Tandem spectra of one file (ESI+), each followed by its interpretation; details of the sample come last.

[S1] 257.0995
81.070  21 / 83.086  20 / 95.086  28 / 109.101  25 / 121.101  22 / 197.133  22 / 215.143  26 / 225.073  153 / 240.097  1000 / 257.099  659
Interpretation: Ion C16H17OS+, likely [M+H]+ of C16H16OS; structure open. (p = 0.88). It comes off at 577 s.
Structure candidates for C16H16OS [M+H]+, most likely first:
- 4% 3-ethyl-8-methyl-6H-benzo[c]thiochromene 5-oxide, CCc1ccc2c(c1)S(=O)Cc1cc(C)ccc1-2
- 3% 2,9,9-trimethylthioxanthene 10-oxide, Cc1ccc2c(c1)C(C)(C)c1ccccc1S2=O
- 3% CCc1ccc2c(c1)S(=O)c1cc(CC)ccc1-2 (in silico)
- 90% other
Peaks:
- 257.099 C16H17OS+ precursor
- 240.097 C16H16S+•
- 225.073 C15H13S+ loss of CH4O

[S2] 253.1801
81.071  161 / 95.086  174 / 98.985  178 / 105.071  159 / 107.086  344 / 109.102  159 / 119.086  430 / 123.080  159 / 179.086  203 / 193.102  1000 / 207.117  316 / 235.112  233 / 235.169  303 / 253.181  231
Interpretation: The ion is C15H25O3+. (p = 1.00). It comes off at 591 s.
Peaks:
- 253.181 C15H25O3+ precursor
- 235.169 C15H23O2+ loss of H2O
- 123.080 C8H11O+
- 119.086 C9H11+
- 109.102 C8H13+
- 107.086 C8H11+
- 105.071 C8H9+
- 95.086 C7H11+
- 81.071 C6H9+

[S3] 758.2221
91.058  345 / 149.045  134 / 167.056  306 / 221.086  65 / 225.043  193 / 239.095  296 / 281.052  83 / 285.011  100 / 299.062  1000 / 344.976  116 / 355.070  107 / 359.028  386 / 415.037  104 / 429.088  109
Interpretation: Reads as siloxane background ion. (p = 0.95). It comes off at 608 s.

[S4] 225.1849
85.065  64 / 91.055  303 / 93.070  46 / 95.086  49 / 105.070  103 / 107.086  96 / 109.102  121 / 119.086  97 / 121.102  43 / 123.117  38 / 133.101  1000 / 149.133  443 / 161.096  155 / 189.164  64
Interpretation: Ion C14H25O2+, likely [M+H]+ of C14H24O2; structure open. Much of the strong signal is not assigned to this ion. It comes off at 573 s.

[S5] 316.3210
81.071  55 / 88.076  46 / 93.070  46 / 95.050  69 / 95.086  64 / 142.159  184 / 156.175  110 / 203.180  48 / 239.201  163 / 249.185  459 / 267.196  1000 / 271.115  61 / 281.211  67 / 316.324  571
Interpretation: By mass alone: 156.175 C10H22N+, 142.159 C9H20N+, 95.086 C7H11+, 95.050 C6H7O+, 81.071 C6H9+. Formula: undetermined. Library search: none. It comes off at 609 s.

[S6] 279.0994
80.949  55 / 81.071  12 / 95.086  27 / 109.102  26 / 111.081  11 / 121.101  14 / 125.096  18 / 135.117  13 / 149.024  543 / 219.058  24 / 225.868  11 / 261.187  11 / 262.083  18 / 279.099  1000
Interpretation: By mass alone: 95.086 C7H11+. Candidate ion formulas, none certain: C11H20O6P+ (49% of fragment height). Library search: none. It comes off at 587 s.

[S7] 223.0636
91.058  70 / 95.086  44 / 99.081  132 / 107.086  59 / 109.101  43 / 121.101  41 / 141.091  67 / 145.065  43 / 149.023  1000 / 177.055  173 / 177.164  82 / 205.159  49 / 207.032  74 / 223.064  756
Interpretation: By mass alone: 141.091 C8H13O2+, 107.086 C8H11+, 99.081 C6H11O+. Formula: undetermined. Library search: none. It comes off at 595 s.

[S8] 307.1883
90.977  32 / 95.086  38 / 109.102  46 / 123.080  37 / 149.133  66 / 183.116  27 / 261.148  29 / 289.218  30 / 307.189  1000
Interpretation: Ion C16H28NaO4+, likely [M+Na]+ of C16H28O4; structure open. Another ion of the same compound would help confirm this. (p = 0.71). It comes off at 592 s.
Peaks:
- 307.189 C16H28NaO4+ precursor
- 149.133 C11H17+
- 123.080 C8H11O+
- 109.102 C8H13+
- 95.086 C7H11+

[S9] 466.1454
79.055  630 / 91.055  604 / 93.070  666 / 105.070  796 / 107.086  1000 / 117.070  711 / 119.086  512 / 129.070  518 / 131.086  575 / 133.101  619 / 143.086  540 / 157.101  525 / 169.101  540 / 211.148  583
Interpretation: Candidate ion formulas, none certain: C20H24N3O10+ (100% of fragment height). Top candidate: [M+H]+ of C20H23N3O10. Assuming C20H24N3O10+: fragments: 211.148 C16H19+, 169.101 C13H13+, 157.101 C12H13+, 143.086 C11H11+, 133.101 C10H13+, 131.086 C10H11+, 129.070 C10H9+, 119.086 C9H11+, 117.070 C9H9+, 107.086 C8H11+, 105.070 C8H9+, 93.070 C7H9+, 91.055 C7H7+, 79.055 C6H7+. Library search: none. It comes off at 609 s.

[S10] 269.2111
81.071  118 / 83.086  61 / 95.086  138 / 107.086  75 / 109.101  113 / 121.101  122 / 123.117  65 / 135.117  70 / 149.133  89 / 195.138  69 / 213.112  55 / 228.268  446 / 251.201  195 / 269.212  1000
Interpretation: The ion is C16H29O3+. Another ion of the same compound would help confirm this. (p = 0.92). It comes off at 603 s.
Peaks:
- 269.212 C16H29O3+ precursor
- 251.201 C16H27O2+ loss of H2O
- 195.138 C12H19O2+ loss of C4H10O
- 149.133 C11H17+
- 135.117 C10H15+
- 123.117 C9H15+
- 121.101 C9H13+
- 109.101 C8H13+
- 107.086 C8H11+
- 95.086 C7H11+
- 83.086 C6H11+
- 81.071 C6H9+

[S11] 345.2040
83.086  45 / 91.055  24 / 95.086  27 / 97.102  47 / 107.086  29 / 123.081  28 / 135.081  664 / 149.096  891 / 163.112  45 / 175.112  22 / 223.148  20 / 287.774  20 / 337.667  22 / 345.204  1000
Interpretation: Best ion formula, uncertain: C16H34KO5+. Another ion of the same compound would help confirm this. (p = 0.65). It comes off at 581 s.
Peaks:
- 345.204 C16H34KO5+ precursor
- 163.112 C11H15O+
- 149.096 C10H13O+
- 135.081 C9H11O+
- 97.102 C7H13+
- 83.086 C6H11+

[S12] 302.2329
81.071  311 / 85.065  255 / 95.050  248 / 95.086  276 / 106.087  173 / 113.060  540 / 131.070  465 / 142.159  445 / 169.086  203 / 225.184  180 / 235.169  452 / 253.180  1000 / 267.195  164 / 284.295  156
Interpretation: The ion is C16H32NO4+. This scan alone may not settle the call. (p = 0.94). It comes off at 591 s.
Peaks:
- 267.195 C16H27O3+ loss of H2O + NH3
- 253.180 C15H25O3+ loss of CH7NO
- 235.169 C15H23O2+ loss of CH9NO2
- 131.070 C6H11O3+
- 113.060 C6H9O2+
- 95.086 C7H11+
- 95.050 C6H7O+
- 85.065 C5H9O+
- 81.071 C6H9+

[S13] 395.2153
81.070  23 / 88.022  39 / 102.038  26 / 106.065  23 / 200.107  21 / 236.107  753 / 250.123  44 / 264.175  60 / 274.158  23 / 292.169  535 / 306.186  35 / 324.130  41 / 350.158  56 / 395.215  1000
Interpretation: Best ion formula, uncertain: C24H31N2OS+. (p = 0.55). It comes off at 572 s.
Structure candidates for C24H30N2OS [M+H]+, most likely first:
- 15% O=C(NCCSC1CCCCC1)c1ccc(CN2CCc3ccccc32)cc1
- 85% other
Peaks:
- 395.215 C24H31N2OS+ precursor
- 350.158 C22H24NOS+ loss of C2H7N
- 306.186 C21H24NO+ loss of C3H7NS
- 292.169 C20H22NO+
- 264.175 C19H22N+
- 250.123 C17H16NO+
- 236.107 C16H14NO+
- 88.022 C3H6NS+

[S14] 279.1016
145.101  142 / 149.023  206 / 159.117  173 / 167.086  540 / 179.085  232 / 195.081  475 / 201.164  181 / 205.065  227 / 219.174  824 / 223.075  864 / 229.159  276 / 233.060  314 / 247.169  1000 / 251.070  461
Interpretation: Ion C18H15O3+, likely [M+H]+ of C18H14O3; structure open. (p = 0.77). It comes off at 616 s.
Structure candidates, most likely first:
- 34% 2-ethoxy-3-phenylnaphthalene-1,4-dione, CCOC1=C(c2ccccc2)C(=O)c2ccccc2C1=O as [M+H]+
- 4% ethyl 2-benzyl-3-oxo-1-benzofuran-2-carboxylate, CCOC(=O)C1(Cc2ccccc2)Oc2ccccc2C1=O as [M+H-H2O]+
- 3% 2-ethoxy-6-phenylnaphthalene-1,4-dione, CCOC1=CC(=O)c2cc(-c3ccccc3)ccc2C1=O as [M+H]+
- 59% other
Peaks:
- 251.070 C16H11O3+ loss of C2H4
- 233.060 C16H9O2+ loss of C2H6O
- 223.075 C15H11O2+ loss of C3H4O
- 205.065 C15H9O+ loss of C3H6O2
- 195.081 C14H11O+ loss of C4H4O2
- 179.085 C14H11+
- 167.086 C13H11+
- 149.023 C8H5O3+

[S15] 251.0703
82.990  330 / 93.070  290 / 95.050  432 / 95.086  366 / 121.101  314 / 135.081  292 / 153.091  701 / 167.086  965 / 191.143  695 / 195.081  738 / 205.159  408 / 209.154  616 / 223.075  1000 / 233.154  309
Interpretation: Ion C16H11O3+, likely [M+H]+ of C16H10O3; structure open. It comes off at 615 s.

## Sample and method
Source given for the study: environmental samples
MS platform: Q Exactive
Study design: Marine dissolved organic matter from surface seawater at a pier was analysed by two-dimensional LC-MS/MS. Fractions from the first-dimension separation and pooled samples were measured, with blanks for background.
Setting: surface seawater, pier
Method: acidic mobile phase
Material: seawater dissolved organic matter
Title: 2D-DOM I
Keywords: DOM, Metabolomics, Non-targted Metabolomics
